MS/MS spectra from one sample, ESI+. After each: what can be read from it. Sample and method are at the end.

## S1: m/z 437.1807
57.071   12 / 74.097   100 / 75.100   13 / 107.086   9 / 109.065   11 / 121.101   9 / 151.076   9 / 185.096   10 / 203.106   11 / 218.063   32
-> Best ion formula, uncertain: C22H29O9+. Much of the strong signal is not assigned to this ion. Retention time: 5.8 min.

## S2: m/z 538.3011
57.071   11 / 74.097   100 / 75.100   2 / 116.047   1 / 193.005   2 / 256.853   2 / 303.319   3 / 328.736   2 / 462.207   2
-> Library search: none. Ranked ion formulas (unconfirmed): C28H44NO9+ (score 0.35, explains 49%). By mass alone: 74.097 C4H12N+. Retention time: 6.4 min.

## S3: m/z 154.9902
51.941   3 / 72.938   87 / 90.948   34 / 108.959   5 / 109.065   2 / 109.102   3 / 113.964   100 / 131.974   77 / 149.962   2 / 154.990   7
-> Reads as inorganic or metal-containing ion. Confidence 0.80. Retention time: 6.5 min.

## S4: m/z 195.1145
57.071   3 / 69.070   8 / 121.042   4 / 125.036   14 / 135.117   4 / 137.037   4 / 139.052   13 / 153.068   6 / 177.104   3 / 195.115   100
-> [M+H]+ of C8H19O3P; a weak lead is Octylphosphonic acid, CCCCCCCCP(=O)(O)O or something close to it. Likely class: Organic phosphonic acids and derivatives. Confidence 0.51. Retention time: 6.3 min.
Assigned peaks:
  57.071 C4H9+
  69.070 C5H9+
  125.036 C3H10O3P+ (C5H10 lost)
  137.037 C4H10O3P+ (C4H10 lost)
  139.052 C4H12O3P+ (C4H8 lost)
  153.068 C5H14O3P+ (C3H6 lost)
  195.115 C8H20O3P+ precursor
Chance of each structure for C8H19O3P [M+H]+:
  Octylphosphonic acid, CCCCCCCCP(=O)(O)O (0.28)
  something else (0.72)

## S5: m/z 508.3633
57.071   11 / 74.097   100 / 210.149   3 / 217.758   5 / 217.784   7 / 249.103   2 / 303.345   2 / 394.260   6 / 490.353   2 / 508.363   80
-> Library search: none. Ranked ion formulas (unconfirmed): C29H50NO6+ (score 0.92, explains 54%). If right, neutral C29H49NO6, [M+H]+. If C29H50NO6+: assigned ions: 394.260 C22H36NO5+, 74.097 C4H12N+, 57.071 C4H9+. Retention time: 6.6 min.

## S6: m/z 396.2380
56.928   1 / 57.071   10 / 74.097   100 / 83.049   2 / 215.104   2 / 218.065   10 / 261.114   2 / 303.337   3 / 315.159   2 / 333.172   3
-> Best ion formula, uncertain: C21H34NO6+. This ion alone may not settle the call. Confidence 0.87. Retention time: 6.2 min.
Assigned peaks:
  57.071 C4H9+
  74.097 C4H12N+

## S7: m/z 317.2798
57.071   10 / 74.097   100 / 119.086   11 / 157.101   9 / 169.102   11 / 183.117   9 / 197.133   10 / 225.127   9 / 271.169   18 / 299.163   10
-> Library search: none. Ranked ion formulas (unconfirmed): C17H37N2O3+ (score 0.38, explains 46%). By mass alone: 74.097 C4H12N+. Retention time: 6.8 min.

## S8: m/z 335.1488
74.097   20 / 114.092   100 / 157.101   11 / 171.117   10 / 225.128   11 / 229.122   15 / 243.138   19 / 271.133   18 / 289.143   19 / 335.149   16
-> Ion formula C18H23O6+; adduct and structure open. Much of the strong signal is not assigned to this ion. Retention time: 5.8 min.

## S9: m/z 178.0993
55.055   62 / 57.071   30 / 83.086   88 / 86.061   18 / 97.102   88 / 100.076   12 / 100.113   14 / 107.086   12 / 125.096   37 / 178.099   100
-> Ion C8H17ClNO+, likely [M+H]+ of C8H16ClNO; structure open. Confidence 0.89. Retention time: 5.9 min.
Assigned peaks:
  55.055 C4H7+
  57.071 C4H9+
  83.086 C6H11+ (C2H6ClNO lost)
  86.061 C4H8NO+ (C4H9Cl lost)
  97.102 C7H13+ (CH4ClNO lost)
  100.076 C5H10NO+ (C3H7Cl lost)
  100.113 C6H14N+ (C2H3ClO lost)
  178.099 C8H17ClNO+ precursor
Chance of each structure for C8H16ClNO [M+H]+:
  8-chlorooctanamide, NC(=O)CCCCCCCCl (0.34)
  3-chlorooctanamide, CCCCCC(Cl)CC(N)=O (0.06)
  something else (0.60)

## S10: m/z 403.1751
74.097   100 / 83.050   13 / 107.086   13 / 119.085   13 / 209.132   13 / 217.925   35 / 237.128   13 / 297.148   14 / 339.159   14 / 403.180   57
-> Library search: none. No confident formula. By mass alone: 119.085 C9H11+, 107.086 C8H11+, 83.050 C5H7O+, 74.097 C4H12N+. Retention time: 5.8 min.

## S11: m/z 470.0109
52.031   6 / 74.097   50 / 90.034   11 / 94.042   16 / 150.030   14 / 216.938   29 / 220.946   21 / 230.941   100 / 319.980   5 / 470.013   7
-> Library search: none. No confident formula. By mass alone: 90.034 C6H4N+, 74.097 C4H12N+. Retention time: 6.5 min.

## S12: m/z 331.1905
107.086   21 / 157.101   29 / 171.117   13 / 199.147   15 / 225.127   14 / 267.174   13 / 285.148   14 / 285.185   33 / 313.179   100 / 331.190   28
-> Ion formula C20H27O4+; adduct and structure open. Confidence 1.00. Retention time: 6.5 min.
Assigned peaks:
  107.086 C8H11+
  157.101 C12H13+
  171.117 C13H15+
  267.174 C19H23O+ (CH2O2 + H2O lost)
  285.148 C18H21O3+ (C2H6O lost)
  285.185 C19H25O2+ (CH2O2 lost)
  331.190 C20H27O4+ precursor

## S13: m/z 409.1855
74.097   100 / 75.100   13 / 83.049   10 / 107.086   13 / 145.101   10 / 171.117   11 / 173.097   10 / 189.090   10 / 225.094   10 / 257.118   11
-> Best ion formula, uncertain: C21H29O8+. Much of the strong signal is not assigned to this ion. Retention time: 5.7 min.

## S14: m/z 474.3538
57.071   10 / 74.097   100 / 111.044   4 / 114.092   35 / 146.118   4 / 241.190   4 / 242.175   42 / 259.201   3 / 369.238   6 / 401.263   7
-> Best ion formula, uncertain: C24H48N3O6+. Confidence 0.70. Retention time: 5.7 min.
Assigned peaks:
  57.071 C4H9+
  74.097 C4H12N+
  111.044 C6H7O2+
  114.092 C6H12NO+
  146.118 C7H16NO2+
  242.175 C13H24NO3+

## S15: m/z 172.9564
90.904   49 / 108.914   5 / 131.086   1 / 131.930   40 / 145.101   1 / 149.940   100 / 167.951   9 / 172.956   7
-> Reads as inorganic or metal-containing ion. Confidence 0.80. Retention time: 6.5 min.

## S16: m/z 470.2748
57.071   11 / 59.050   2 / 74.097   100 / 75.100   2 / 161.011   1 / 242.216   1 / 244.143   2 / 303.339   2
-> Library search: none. Ranked ion formulas (unconfirmed): C24H40NO8+ (score 0.35, explains 59%). By mass alone: 74.097 C4H12N+. Retention time: 6.3 min.

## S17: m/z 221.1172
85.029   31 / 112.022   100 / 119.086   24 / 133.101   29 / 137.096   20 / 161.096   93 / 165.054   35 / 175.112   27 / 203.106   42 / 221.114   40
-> Ion formula C13H17O3+; adduct and structure open. Confidence 1.00. Retention time: 5.8 min.
Assigned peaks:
  85.029 C4H5O2+
  119.086 C9H11+
  133.101 C10H13+ (C3H4O3 lost)
  137.096 C9H13O+ (C4H4O2 lost)
  161.096 C11H13O+ (C2H4O2 lost)
  165.054 C9H9O3+ (C4H8 lost)
  175.112 C12H15O+ (CH2O2 lost)
  203.106 C13H15O2+ (H2O lost)

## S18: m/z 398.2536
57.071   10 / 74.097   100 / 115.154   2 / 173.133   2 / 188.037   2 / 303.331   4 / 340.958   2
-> Best ion formula, uncertain: C21H36NO6+. This scan alone may not settle the call. Confidence 0.81. Retention time: 6.5 min.
Assigned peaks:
  57.071 C4H9+
  74.097 C4H12N+

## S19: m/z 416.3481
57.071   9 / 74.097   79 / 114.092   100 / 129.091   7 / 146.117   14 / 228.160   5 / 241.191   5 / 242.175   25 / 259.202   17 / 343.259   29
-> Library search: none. Ranked ion formulas (unconfirmed): C22H46N3O4+ (score 0.63, explains 56%). If right, neutral C22H45N3O4, [M+H]+. If C22H46N3O4+: assigned ions: 259.202 C13H27N2O3+, 242.175 C13H24NO3+, 228.160 C12H22NO3+, 146.117 C7H16NO2+, 129.091 C7H13O2+, 114.092 C6H12NO+, 74.097 C4H12N+, 57.071 C4H9+. Retention time: 6.2 min.

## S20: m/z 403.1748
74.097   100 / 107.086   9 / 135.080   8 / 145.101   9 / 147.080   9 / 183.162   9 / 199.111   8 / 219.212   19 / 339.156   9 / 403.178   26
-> Best ion formula, uncertain: C22H27O7+. Much of the strong signal is not assigned to this ion. Retention time: 6.5 min.

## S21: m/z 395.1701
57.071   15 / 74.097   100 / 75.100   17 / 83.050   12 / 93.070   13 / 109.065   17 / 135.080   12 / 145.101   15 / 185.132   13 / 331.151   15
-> Best ion formula, uncertain: C20H27O8+. Confidence 0.54. Retention time: 6.1 min.
Assigned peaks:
  57.071 C4H9+
  83.050 C5H7O+
  93.070 C7H9+
  109.065 C7H9O+
  135.080 C9H11O+
  145.101 C11H13+
  185.132 C14H17+

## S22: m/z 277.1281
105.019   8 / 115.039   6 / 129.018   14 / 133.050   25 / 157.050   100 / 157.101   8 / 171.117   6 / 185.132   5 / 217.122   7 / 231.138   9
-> [M+H]+ of C12H20O7; best candidate, uncertain: Triethyl citrate, CCOC(=O)CC(O)(CC(=O)OCC)C(=O)OCC. Confidence 0.62. Retention time: 6.0 min.
Assigned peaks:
  105.019 C3H5O4+
  115.039 C5H7O3+
  129.018 C5H5O4+
  133.050 C5H9O4+
  157.050 C7H9O4+
Chance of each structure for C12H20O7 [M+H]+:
  Triethyl citrate, CCOC(=O)CC(O)(CC(=O)OCC)C(=O)OCC (0.62)
  something else (0.38)

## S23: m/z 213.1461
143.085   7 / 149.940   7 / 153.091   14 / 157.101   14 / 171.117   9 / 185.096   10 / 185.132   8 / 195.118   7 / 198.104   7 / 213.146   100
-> Ion formula C10H22NaO3+; adduct and structure open. This ion alone may not settle the call. Retention time: 5.8 min.

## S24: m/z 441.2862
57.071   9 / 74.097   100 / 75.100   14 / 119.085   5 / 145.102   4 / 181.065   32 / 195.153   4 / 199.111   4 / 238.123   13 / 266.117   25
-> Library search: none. Ranked ion formulas (unconfirmed): C25H37N4O3+ (score 0.46, explains 70%). By mass alone: 74.097 C4H12N+. Retention time: 6.1 min.

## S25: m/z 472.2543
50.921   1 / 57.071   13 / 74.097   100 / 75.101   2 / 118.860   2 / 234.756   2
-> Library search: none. Ranked ion formulas (unconfirmed): C23H38NO9+ (score 0.37, explains 53%). By mass alone: 74.097 C4H12N+. Retention time: 5.9 min.

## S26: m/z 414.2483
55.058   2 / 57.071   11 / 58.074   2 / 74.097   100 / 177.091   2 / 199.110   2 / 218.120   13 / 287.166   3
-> Best ion formula, uncertain: C21H36NO7+. Confidence 0.53. Retention time: 5.8 min.
Assigned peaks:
  57.071 C4H9+
  74.097 C4H12N+

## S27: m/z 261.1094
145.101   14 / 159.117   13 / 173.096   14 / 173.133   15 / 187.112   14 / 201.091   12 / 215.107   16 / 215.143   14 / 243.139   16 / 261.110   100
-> Ion C13H18NaO4+, likely [M+Na]+ of C13H18O4; structure open. Confidence 0.87. Retention time: 6.6 min.
Assigned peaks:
  145.101 C11H13+
  159.117 C12H15+
  173.096 C12H13O+ (CH5NaO3 lost)
  187.112 C13H15O+ (H3NaO3 lost)
  201.091 C13H13O2+ (H5NaO2 lost)
  261.110 C13H18NaO4+ precursor

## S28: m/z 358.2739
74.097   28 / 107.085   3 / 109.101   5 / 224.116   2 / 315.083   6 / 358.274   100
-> Best ion formula, uncertain: C23H36NO2+. Confidence 0.59. Retention time: 6.5 min.
Assigned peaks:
  74.097 C4H12N+
  107.085 C8H11+
  109.101 C8H13+
  358.274 C23H36NO2+ precursor
Chance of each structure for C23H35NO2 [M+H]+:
  CCN(CC)C(=O)C1CCC2C3CCC4=CC(=O)CCC4C3CCC12C (in silico) (0.09)
  CC(C)(C)NC(=O)C1CCC2C3CCC4=CC(=O)CCC4C3CCC12C (0.04)
  something else (0.87)

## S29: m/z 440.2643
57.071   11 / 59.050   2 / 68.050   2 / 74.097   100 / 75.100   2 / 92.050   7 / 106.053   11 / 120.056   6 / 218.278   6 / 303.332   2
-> Best ion formula, uncertain: C23H38NO7+. This ion alone may not settle the call. Confidence 0.82. Retention time: 6.5 min.
Assigned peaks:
  57.071 C4H9+
  74.097 C4H12N+
  92.050 C6H6N+

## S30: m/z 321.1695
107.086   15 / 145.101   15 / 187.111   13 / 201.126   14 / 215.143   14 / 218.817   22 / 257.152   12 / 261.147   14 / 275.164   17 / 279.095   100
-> Ion formula C18H25O5+; adduct and structure open. This scan alone may not settle the call. Retention time: 6.6 min.

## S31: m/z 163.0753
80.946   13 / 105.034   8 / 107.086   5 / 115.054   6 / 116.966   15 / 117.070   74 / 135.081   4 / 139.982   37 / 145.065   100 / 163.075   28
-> Ion C10H11O2+, likely [M+H]+ of C10H10O2; structure open. Confidence 0.79. Retention time: 6.4 min.
Assigned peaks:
  105.034 C7H5O+ (C3H6O lost)
  107.086 C8H11+ (C2O2 lost)
  115.054 C9H7+ (CH4O2 lost)
  117.070 C9H9+ (CH2O2 lost)
  135.081 C9H11O+ (CO lost)
  145.065 C10H9O+ (H2O lost)
  163.075 C10H11O2+ precursor
Chance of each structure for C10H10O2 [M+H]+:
  Benzoylacetone, CC(=O)CC(=O)c1ccccc1 (0.06)
  4-oxo-4-phenylbutanal, O=CCCC(=O)c1ccccc1 (0.03)
  Allyl benzoate, C=CCOC(=O)c1ccccc1 (0.03)
  something else (0.88)

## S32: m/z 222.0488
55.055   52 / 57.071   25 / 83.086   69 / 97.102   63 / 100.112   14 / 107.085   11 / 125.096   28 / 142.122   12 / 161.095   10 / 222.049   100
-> Best ion formula, uncertain: C8H17BrNO+. Confidence 0.65. Retention time: 6.3 min.
Assigned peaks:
  55.055 C4H7+
  57.071 C4H9+
  83.086 C6H11+
  97.102 C7H13+
  100.112 C6H14N+
  107.085 C8H11+
  142.122 C8H16NO+ (HBr lost)
  222.049 C8H17BrNO+ precursor
Chance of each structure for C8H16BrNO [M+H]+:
  CCCCCC(Br)CC(N)=O (in silico) (0.06)
  8-bromooctanamide, NC(=O)CCCCCCCBr (0.04)
  something else (0.90)

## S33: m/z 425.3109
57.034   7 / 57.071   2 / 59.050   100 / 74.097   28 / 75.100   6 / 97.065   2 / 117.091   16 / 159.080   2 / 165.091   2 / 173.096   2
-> [M+H]+ of C21H44O8; a weak lead is CC(O)COCC(C)OCC(C)OCC(C)OCC(C)OCC(C)OCC(C)O or something close to it. Likely class: Organooxygen compounds. Confidence 0.52. Retention time: 6.2 min.
Assigned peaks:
  57.034 C3H5O+
  59.050 C3H7O+
  117.091 C6H13O2+
Chance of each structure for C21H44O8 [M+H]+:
  PPG (7), CC(O)COC(C)COC(C)COC(C)COC(C)COC(C)COC(C)CO (0.30)
  CC(O)COCC(C)OCC(C)OCC(C)OCC(C)OCC(C)OCC(C)O (0.04)
  something else (0.66)

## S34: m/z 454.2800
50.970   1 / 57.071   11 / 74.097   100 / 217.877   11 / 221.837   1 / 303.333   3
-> Best ion formula, uncertain: C24H40NO7+. This scan alone may not settle the call. Confidence 0.69. Retention time: 6.6 min.
Assigned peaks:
  57.071 C4H9+
  74.097 C4H12N+

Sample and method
Source given for the study: environmental samples
Acquired on: Q Exactive
This injection: method: LC-MS/MS positive mode, Q Exactive; setting: shipboard incubation experiment; material: seawater dissolved organic matter (PPL extract)
Study: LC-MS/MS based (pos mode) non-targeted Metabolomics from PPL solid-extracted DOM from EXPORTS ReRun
